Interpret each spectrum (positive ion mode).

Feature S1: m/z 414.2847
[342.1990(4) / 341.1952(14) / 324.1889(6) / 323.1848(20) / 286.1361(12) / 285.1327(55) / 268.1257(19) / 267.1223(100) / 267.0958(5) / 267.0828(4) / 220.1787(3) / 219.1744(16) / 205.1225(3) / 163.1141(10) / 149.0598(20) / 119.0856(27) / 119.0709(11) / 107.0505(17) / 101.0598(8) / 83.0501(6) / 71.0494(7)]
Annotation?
Composition C22H40NO6+; not identified further. Eluted at 4.7 min.

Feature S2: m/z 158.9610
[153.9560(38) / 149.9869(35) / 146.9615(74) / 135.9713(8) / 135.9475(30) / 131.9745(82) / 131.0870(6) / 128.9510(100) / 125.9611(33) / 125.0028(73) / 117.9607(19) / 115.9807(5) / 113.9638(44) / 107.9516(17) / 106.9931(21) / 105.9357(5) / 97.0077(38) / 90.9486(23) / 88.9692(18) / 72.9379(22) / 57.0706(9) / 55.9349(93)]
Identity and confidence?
Likely inorganic or metal-containing ion. Confidence 0.80. Eluted at 4.7 min.

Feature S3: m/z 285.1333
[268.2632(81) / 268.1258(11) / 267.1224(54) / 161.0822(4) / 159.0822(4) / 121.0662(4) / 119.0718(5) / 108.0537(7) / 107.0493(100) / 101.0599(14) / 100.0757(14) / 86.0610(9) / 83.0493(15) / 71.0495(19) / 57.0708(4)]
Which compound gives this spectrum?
Ion C14H21O6+, likely [M+H]+ of C14H20O6; structure open. Likely class: Fatty Acyls. A better scan would help confirm this. Confidence 0.92. Eluted at 4.7 min.
Fragment ions: 267.1224: C14H19O5+ loss of H2O; 107.0493: C7H7O+; 101.0599: C5H9O2+; 83.0493: C5H7O+; 71.0495: C4H7O+
Structure candidates for C14H20O6 [M+H]+, most likely first: O=C(CCc1ccc(O)cc1)OCC(CO)(CO)CO (in silico), p=0.16; not listed, p=0.84

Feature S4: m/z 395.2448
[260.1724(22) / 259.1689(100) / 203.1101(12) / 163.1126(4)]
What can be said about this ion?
Ion C22H35O6+, likely [M+H]+ of C22H34O6; structure open. Confidence 0.75. Eluted at 4.8 min.
Fragment ions: 259.1689: C17H23O2+
Structure candidates for C22H34O6 [M+H]+, most likely first: CC(C)(C)c1cc(C=CC(=O)OCC(CO)(CO)CO)cc(C(C)(C)C)c1O (in silico), p=0.21; not listed, p=0.79

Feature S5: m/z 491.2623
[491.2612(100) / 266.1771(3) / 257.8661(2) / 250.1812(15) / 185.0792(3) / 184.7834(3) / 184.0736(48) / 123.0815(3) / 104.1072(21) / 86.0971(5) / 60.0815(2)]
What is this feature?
By mass alone: 123.0815 C8H11O+, 104.1072 C5H14NO+, 86.0971 C5H12N+. Often a marker: 104.1072 (choline); isomers are possible. Eluted at 4.8 min.

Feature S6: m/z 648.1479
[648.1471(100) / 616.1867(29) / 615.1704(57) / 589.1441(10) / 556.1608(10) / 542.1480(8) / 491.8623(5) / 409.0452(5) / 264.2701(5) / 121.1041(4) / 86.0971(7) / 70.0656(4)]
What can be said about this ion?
By mass alone: 86.0971 C5H12N+, 70.0656 C4H8N+. Eluted at 4.8 min.

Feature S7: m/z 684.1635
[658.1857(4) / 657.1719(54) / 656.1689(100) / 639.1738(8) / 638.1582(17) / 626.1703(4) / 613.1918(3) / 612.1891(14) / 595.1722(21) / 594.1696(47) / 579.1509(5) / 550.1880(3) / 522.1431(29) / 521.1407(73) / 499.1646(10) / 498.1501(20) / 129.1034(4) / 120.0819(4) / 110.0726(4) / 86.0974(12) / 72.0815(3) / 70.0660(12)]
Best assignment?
Mass differences fit CO to 656.1689, CH2O2 to 638.1582. By mass alone: 86.0974 C5H12N+, 70.0660 C4H8N+. Eluted at 4.8 min.

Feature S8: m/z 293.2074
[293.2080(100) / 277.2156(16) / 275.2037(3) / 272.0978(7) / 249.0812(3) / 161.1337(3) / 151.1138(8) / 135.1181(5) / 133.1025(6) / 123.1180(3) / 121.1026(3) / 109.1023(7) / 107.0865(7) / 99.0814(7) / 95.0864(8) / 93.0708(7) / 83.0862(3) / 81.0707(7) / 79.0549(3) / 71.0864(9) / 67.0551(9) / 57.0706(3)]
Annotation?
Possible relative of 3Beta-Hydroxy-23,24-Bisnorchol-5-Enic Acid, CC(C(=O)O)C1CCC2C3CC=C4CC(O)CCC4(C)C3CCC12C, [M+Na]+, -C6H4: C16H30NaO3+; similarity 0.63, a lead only. By mass alone: 161.1337 C12H17+, 123.1180 C9H15+, 109.1023 C8H13+, 107.0865 C8H11+, 99.0814 C6H11O+, 95.0864 C7H11+, 93.0708 C7H9+, 83.0862 C6H11+, 81.0707 C6H9+, 79.0549 C6H7+, 71.0864 C5H11+, 67.0551 C5H7+, 57.0706 C4H9+. Eluted at 4.8 min.

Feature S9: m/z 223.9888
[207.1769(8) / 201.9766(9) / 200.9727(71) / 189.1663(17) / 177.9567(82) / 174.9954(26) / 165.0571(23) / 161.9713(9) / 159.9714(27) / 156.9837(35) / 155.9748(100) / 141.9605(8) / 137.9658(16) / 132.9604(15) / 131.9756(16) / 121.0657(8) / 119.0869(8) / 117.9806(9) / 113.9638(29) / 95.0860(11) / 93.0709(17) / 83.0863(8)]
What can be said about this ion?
Likely inorganic or metal-containing ion. Confidence 0.80. Eluted at 4.8 min.

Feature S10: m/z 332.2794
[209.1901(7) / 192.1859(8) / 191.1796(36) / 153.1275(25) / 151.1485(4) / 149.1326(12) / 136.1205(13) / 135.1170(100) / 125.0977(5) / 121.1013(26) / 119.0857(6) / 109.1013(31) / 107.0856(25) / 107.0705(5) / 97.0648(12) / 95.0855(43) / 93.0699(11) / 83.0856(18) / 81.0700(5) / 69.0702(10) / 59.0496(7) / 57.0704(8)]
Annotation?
Ion C18H38NO4+, likely [M+NH4]+ of C18H34O4; structure open. Confidence 0.88. Eluted at 4.8 min.
Fragment ions: 153.1275: C10H17O+; 149.1326: C11H17+; 135.1170: C10H15+; 121.1013: C9H13+; 119.0857: C9H11+; 109.1013: C8H13+; 107.0856: C8H11+; 107.0705: C4H11O3+; 97.0648: C6H9O+; 95.0855: C7H11+; 93.0699: C7H9+; 83.0856: C6H11+; 81.0700: C6H9+; 69.0702: C5H9+; 59.0496: C3H7O+; 57.0704: C4H9+
Structure candidates for C18H34O4 [M+NH4]+, most likely first: CC(C)CC(C)(C#CC(C)(CC(C)C)OCCO)OCCO, p=0.29; not listed, p=0.71

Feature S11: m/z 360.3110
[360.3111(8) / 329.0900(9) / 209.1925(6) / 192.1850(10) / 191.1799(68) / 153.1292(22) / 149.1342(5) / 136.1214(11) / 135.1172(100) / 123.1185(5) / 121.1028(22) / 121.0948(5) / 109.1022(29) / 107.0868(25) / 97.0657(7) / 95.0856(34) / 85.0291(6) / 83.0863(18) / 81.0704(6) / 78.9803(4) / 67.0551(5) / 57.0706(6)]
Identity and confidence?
Best ion formula, uncertain: C20H42NO4+. Confidence 0.58. Eluted at 4.9 min.
Fragment ions: 360.3111: C20H42NO4+ precursor; 191.1799: C14H23+; 135.1172: C10H15+; 109.1022: C8H13+; 97.0657: C6H9O+; 95.0856: C7H11+; 85.0291: C4H5O2+; 83.0863: C6H11+; 81.0704: C6H9+; 67.0551: C5H7+; 57.0706: C4H9+
Structure candidates for C20H38O4 [M+NH4]+, most likely first: 3-hexanoyloxytetradecanoic acid, CCCCCCCCCCCC(CC(=O)O)OC(=O)CCCCC, p=0.06; 8-hexanoyloxytetradecanoic acid, CCCCCCC(CCCCCCC(=O)O)OC(=O)CCCCC, p=0.04; not listed, p=0.90

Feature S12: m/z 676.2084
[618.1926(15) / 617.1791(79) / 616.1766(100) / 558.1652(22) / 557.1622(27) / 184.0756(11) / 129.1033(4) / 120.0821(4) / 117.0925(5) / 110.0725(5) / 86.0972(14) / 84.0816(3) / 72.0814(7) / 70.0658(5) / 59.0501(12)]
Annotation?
By mass alone: 86.0972 C5H12N+, 72.0814 C4H10N+, 59.0501 C3H7O+. Eluted at 4.9 min.

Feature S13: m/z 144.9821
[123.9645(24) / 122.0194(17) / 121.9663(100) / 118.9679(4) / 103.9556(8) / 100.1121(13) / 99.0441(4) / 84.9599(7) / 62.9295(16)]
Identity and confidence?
Likely inorganic or metal-containing ion. Confidence 0.80. Eluted at 4.9 min.

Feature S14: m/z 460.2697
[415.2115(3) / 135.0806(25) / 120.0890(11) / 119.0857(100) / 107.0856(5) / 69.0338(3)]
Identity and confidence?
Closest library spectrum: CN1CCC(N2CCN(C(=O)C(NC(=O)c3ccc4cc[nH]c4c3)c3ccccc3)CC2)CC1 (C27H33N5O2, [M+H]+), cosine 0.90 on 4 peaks; too weak to name it. By mass alone: 119.0857 C9H11+. Eluted at 4.9 min.

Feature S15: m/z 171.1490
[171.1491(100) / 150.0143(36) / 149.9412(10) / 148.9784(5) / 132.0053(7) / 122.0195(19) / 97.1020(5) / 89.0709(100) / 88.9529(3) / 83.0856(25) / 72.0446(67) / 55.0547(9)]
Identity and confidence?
Tentatively 3-Cyclohexyl-1,1-dimethylurea, CN(C)C(=O)NC1CCCCC1 (C9H18N2O, [M+H]+). Confidence 0.62. Eluted at 5.0 min.
Fragment ions: 171.1491: C9H19N2O+ precursor; 97.1020: C7H13+ loss of C2H6N2O; 89.0709: C3H9N2O+ loss of C6H10; 83.0856: C6H11+ loss of C3H8N2O; 72.0446: C3H6NO+ loss of C6H13N; 55.0547: C4H7+
Structure candidates for C9H18N2O [M+H]+, most likely first: 3-Cyclohexyl-1,1-dimethylurea, CN(C)C(=O)NC1CCCCC1, p=0.62; not listed, p=0.38

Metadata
Sample origin: Mus musculus
Mass spectrometer: Q-Exactive
Preparation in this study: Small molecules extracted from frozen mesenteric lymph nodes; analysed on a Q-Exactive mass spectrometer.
Medium: high-fat diet
Time: 4 weeks
Genotype: LDLR knockout
Treatment: IHH exposure in chamber
Material: mesenteric lymph node
Latitude and longitude as deposited: 32.84 N, 117.26 W
Title: Mouse Mesenteric Lymph Node Metabolites
